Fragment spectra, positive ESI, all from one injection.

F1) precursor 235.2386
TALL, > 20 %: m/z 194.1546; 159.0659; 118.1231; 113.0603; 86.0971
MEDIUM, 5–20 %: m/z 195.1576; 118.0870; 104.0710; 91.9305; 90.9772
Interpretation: The ion at 118.1231 would be the monomer if this is a proton-bound dimer. Low-mass fragments fit 118.1231 C6H16NO+. Retention time: 0.1 min.

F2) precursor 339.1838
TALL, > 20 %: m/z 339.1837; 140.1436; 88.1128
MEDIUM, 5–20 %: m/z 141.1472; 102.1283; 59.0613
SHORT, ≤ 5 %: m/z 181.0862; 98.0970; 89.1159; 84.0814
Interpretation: Low-mass fragments fit 140.1436 C9H18N+, 102.1283 C6H16N+, 88.1128 C5H14N+, 59.0613 C2H7N2+. Tentative formulas, best first: C18H28ClN2O2+ 0.11. Retention time: 1.9 min.

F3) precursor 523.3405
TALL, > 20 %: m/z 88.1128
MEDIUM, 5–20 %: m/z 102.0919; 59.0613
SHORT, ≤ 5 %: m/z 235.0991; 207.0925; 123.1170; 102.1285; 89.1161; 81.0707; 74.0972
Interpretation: Low-mass fragments fit 88.1128 C5H14N+, 59.0613 C2H7N2+. Tentative formulas, best first: C28H47N2O7+ 0.12. Retention time: 1.8 min.

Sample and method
Source: Homo sapiens
Acquired on: Q-Exactive
Preparation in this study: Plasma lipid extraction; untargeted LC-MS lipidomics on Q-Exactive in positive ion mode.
Clinical group: early-stage lung cancer
Method: positive mode LC-MS, Q-Exactive
Material: plasma
Project: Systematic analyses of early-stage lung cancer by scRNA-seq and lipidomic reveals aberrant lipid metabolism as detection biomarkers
